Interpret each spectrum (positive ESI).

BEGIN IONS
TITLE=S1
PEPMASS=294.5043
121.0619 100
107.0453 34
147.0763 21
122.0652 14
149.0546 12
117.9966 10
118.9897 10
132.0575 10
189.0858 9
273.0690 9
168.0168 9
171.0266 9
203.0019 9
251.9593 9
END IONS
Not annotated. Observed at 6.5 min.

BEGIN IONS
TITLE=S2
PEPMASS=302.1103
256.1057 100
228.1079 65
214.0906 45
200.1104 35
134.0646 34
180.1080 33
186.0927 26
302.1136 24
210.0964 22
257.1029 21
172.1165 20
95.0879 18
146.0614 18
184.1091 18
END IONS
Mass differences fit CH2O2 to 256.1057. Observed at 4.8 min.

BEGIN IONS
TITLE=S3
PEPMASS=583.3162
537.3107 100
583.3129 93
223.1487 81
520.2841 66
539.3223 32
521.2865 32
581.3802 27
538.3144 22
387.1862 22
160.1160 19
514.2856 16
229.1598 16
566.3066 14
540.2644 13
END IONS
Mass differences fit CH2O2 to 537.3107. Observed at 4.8 min.

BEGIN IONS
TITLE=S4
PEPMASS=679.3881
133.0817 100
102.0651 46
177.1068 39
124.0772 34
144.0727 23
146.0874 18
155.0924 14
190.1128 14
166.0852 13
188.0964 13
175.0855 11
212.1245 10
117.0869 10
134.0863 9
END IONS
Low-mass fragments fit 124.0772 C7H10NO+. Observed at 6.5 min.

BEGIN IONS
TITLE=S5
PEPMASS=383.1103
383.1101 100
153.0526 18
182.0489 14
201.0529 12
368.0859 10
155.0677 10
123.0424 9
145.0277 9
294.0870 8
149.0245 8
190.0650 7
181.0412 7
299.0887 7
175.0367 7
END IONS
Tentative composition C19H20NaO7+. Observed at 6.0 min.
Assigned peaks: 123.0424 C5H8NaO2+; 145.0277 C9H5O2+; 149.0245 C8H5O3+; 153.0526 C6H10NaO3+; 155.0677 C6H12NaO3+; 175.0367 C8H8NaO3+; 201.0529 C10H10NaO3+; 294.0870 C16H15NaO4+•; 299.0887 C15H16NaO5+ (C4H4O2 lost); 368.0859 C18H17NaO7+•; 383.1101 C19H20NaO7+ precursor

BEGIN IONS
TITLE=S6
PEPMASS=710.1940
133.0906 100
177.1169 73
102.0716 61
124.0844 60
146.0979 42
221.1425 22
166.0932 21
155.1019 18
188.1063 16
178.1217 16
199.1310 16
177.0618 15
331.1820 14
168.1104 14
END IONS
Low-mass fragments fit 146.0979 C10H12N+. Observed at 6.3 min.

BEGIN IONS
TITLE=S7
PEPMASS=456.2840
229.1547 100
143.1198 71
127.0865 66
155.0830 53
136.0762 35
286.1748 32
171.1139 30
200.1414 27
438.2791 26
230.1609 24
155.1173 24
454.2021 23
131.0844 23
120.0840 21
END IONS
No annotation. Observed at 3.9 min.

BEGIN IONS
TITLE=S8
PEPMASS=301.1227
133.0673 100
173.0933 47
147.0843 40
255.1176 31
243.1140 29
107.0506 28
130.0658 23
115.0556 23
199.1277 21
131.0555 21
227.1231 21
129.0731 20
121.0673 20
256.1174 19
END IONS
Mass differences fit CH2O2 to 255.1176, C2H2O3 to 227.1231. Low-mass fragments fit 130.0658 C9H8N+, 115.0556 C9H7+, 107.0506 C7H7O+. Observed at 4.4 min.

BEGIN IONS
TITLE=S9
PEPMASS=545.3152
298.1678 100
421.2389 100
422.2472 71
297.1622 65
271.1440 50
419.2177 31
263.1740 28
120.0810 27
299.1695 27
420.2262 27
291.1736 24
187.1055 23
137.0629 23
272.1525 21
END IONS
Low-mass fragments fit 120.0810 C8H10N+. Observed at 5.7 min.

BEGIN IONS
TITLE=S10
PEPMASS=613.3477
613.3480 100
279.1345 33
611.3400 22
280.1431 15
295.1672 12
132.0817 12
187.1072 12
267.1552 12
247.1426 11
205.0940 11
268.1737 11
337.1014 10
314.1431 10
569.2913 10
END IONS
Low-mass fragments fit 132.0817 C9H10N+. Observed at 4.1 min.

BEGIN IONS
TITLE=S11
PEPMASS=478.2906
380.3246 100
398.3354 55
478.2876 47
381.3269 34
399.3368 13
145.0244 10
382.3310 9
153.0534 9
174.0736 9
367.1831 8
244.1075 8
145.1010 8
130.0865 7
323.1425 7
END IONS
Mass differences fit SO3 to 398.3354. Low-mass fragments fit 145.1010 C11H13+. Observed at 5.9 min.

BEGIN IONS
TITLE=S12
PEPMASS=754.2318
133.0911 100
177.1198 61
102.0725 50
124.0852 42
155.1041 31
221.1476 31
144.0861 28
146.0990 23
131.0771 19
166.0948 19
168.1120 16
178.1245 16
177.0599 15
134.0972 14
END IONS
No confident match or formula. Observed at 6.4 min.

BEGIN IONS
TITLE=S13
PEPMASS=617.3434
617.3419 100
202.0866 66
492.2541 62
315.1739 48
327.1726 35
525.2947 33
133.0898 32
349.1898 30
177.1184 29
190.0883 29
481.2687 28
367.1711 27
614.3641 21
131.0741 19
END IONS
No confident match or formula. Observed at 5.5 min.

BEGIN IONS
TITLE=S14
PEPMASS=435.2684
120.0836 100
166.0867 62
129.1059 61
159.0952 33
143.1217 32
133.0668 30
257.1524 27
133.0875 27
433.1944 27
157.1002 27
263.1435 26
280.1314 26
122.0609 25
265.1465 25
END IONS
Low-mass fragments fit 122.0609 C7H8NO+. Observed at 4.5 min.

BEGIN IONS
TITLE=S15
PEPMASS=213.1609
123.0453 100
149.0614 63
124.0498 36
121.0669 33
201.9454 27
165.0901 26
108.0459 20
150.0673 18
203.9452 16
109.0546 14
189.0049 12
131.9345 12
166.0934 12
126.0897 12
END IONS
Not annotated. Observed at 3.7 min.

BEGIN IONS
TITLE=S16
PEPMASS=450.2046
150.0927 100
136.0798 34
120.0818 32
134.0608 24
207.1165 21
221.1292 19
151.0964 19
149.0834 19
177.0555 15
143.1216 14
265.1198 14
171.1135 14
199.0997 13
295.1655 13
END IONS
Candidate ion formulas, none certain: C22H32N3O5S+, score 0.09. Low-mass fragments fit 150.0927 C9H12NO+, 120.0818 C8H10N+. Observed at 3.8 min.

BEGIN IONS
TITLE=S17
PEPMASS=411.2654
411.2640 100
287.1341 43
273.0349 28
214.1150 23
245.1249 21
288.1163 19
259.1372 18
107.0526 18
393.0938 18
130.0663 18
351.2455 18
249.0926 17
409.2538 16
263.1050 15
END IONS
Mass differences fit C2H4O2 to 351.2455. Low-mass fragments fit 130.0663 C9H8N+. Observed at 5.8 min.

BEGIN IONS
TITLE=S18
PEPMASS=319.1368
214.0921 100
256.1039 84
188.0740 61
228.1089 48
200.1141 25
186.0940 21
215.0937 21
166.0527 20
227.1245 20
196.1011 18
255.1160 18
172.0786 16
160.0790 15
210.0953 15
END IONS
Not annotated. Observed at 4.8 min.

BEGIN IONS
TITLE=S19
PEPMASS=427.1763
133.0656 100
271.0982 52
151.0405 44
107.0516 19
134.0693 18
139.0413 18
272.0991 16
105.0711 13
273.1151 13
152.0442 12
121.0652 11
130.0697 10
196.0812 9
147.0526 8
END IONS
Low-mass fragments fit 105.0711 C8H9+. Observed at 5.7 min.

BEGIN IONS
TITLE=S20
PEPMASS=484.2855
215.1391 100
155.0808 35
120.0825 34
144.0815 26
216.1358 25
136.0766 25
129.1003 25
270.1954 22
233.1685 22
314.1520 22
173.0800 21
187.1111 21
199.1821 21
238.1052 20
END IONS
Low-mass fragments fit 144.0815 C10H10N+, 136.0766 C8H10NO+. Observed at 4.0 min.

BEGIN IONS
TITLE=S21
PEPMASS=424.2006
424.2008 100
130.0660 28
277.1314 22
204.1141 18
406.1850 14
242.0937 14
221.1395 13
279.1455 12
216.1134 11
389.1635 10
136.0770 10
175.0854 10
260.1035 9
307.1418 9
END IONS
Mass differences fit H2O + NH3 to 389.1635. Low-mass fragments fit 136.0770 C8H10NO+, 130.0660 C9H8N+. Observed at 3.8 min.

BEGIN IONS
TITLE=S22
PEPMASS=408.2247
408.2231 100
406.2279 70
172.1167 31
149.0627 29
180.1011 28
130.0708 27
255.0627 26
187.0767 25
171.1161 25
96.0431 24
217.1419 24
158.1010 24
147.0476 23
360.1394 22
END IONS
Unknown. Observed at 4.5 min.

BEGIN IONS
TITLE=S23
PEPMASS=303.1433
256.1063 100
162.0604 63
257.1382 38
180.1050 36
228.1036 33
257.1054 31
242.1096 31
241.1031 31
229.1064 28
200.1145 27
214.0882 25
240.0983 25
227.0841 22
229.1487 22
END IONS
Tentative composition C14H23O7+. This ion alone may not settle the call. Much of the strong signal is not assigned to this ion. Observed at 5.0 min.

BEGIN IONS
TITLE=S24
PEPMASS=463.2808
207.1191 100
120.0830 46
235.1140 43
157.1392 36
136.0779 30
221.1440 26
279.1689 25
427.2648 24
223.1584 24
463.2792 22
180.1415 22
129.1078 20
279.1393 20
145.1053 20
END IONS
No annotation. Observed at 4.8 min.

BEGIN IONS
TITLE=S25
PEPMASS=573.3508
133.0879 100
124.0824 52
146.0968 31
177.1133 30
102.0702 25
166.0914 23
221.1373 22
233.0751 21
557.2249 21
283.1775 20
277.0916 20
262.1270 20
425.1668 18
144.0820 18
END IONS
Low-mass fragments fit 146.0968 C10H12N+, 144.0820 C10H10N+. Observed at 6.8 min.

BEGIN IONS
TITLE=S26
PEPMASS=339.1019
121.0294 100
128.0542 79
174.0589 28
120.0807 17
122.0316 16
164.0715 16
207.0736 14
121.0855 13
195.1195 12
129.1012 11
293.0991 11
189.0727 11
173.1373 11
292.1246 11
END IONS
Candidate ion formulas, none certain: C15H19N2O5S+, score 0.29. Low-mass fragments fit 121.0855 C5H13O3+, 120.0807 C8H10N+. Observed at 3.9 min.

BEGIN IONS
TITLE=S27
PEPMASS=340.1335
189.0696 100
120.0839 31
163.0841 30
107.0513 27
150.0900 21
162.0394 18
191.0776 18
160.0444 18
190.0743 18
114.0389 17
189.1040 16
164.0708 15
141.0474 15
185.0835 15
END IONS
Tentative composition C15H22N3O4S+. Observed at 0.9 min.
Ranked candidates for C15H21N3O4S [M+H]+: CC1(C)SC(CNC(=O)C(N)c2ccc(O)cc2)NC1C(=O)O (0.45); none of these (0.55)
Assigned peaks: 120.0839 C5H14NS+; 141.0474 C6H9N2S+; 164.0708 C9H10NO2+; 185.0835 C12H11NO+•; 189.0696 C7H13N2O2S+; 189.1040 C11H13N2O+; 191.0776 C11H13NS+•

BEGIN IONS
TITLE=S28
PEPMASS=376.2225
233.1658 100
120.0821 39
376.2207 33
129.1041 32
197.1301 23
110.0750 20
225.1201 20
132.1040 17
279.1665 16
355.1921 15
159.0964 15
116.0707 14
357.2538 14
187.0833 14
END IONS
Low-mass fragments fit 120.0821 C8H10N+, 116.0707 C5H10NO2+. Observed at 3.7 min.

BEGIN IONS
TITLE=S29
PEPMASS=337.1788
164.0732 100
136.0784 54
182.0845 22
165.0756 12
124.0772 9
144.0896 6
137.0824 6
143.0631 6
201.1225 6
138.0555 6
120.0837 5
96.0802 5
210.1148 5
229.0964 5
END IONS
Candidate ion formulas, none certain: C14H29N2O5S+, score 0.11. Low-mass fragments fit 124.0772 C7H10NO+. Observed at 4.3 min.

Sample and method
Organism or sample type: Homo sapiens
Acquired on: maXis
Study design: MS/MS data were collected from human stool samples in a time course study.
Material: stool
Method: maXis instrument, MS/MS
Dataset: Human Stool Study from Human Stool
Tags: Human, Time Course, Stool
Repository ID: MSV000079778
